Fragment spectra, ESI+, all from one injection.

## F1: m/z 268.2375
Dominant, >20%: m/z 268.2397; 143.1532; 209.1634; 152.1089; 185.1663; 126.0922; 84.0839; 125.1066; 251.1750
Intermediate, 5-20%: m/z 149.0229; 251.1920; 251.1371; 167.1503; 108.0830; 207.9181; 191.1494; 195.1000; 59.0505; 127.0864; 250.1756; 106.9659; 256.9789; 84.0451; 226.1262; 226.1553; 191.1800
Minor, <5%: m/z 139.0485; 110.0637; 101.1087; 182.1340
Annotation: Precursor loses C3H9N to 209.1634. Small ions: 143.1532 C8H19N2+, 126.0922 C7H12NO+, 84.0451 C4H6NO+, 59.0505 C3H7O+. Eluted at 6 s.

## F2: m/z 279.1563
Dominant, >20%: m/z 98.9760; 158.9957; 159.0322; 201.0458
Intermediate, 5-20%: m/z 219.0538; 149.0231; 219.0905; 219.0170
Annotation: Probably not a sample metabolite as such: calcium adduct ion, CaC10H27N2O4+. This scan alone may not settle the call. Confidence 0.71. Eluted at 6 s.

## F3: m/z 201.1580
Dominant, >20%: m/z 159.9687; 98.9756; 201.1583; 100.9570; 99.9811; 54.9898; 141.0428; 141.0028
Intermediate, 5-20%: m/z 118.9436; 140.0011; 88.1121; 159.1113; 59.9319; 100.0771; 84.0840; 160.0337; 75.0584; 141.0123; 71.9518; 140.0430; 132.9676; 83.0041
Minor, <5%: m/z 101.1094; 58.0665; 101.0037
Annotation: Precursor loses C3H6 to 159.1113. Small ions: 88.1121 C5H14N+. Eluted at 9 s.

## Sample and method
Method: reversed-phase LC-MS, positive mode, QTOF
Run type: standard
Material: lipid standards
Study: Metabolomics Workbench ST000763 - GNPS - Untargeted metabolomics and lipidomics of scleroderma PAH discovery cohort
